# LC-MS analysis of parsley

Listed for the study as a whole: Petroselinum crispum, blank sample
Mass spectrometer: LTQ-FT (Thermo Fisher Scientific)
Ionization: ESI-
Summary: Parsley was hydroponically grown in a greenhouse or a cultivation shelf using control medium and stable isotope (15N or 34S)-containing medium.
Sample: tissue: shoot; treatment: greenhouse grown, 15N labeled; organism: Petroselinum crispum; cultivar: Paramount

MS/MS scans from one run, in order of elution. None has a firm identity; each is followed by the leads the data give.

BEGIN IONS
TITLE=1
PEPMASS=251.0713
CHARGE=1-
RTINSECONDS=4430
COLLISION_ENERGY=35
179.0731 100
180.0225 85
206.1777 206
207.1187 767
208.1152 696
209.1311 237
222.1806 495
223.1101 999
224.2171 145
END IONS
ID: Tentative composition C16H11O3-.

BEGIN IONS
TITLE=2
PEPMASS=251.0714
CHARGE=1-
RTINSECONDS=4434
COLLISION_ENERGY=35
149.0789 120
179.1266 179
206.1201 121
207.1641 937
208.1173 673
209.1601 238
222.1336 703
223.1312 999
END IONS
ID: Tentative composition C16H11O3-. This scan alone may not settle the call.

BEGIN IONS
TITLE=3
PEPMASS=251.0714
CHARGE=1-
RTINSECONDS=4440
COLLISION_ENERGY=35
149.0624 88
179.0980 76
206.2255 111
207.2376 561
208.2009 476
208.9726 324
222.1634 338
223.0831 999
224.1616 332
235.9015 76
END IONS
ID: Tentative composition C16H11O3-. This scan alone may not settle the call.

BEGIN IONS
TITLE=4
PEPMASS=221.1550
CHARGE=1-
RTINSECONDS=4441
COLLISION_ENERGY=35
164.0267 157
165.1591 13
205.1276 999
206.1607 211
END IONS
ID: Tentative composition C14H21O2-. This scan alone may not settle the call. Some main peaks are unassigned, so the spectrum may be mixed.

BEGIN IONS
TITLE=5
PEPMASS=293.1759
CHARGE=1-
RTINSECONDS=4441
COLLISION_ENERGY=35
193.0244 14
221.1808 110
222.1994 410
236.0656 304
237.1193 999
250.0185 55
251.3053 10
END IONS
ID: The ion is C17H25O4-. Some main peaks are unassigned, so the spectrum may be mixed.

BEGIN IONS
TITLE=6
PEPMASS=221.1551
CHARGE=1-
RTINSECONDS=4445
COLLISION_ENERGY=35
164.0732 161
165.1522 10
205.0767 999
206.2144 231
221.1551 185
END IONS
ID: Tentative composition C14H21O2-. This scan alone may not settle the call. Some main peaks are unassigned, so the spectrum may be mixed.

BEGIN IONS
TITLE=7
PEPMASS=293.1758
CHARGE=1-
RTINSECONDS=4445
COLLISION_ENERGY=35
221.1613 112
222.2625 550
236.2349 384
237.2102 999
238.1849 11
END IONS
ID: Tentative composition C17H25O4-. Some main peaks are unassigned, so the spectrum may be mixed.

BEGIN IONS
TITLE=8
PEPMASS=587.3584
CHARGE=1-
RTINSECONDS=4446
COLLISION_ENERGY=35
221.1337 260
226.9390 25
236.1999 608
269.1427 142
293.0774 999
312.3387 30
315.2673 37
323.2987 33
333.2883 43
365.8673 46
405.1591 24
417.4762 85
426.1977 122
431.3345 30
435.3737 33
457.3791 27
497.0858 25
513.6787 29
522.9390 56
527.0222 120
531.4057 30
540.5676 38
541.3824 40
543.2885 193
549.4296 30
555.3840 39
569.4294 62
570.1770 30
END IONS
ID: Tentative composition C34H51O8-. This scan alone may not settle the call. Some main peaks are unassigned, so the spectrum may be mixed.
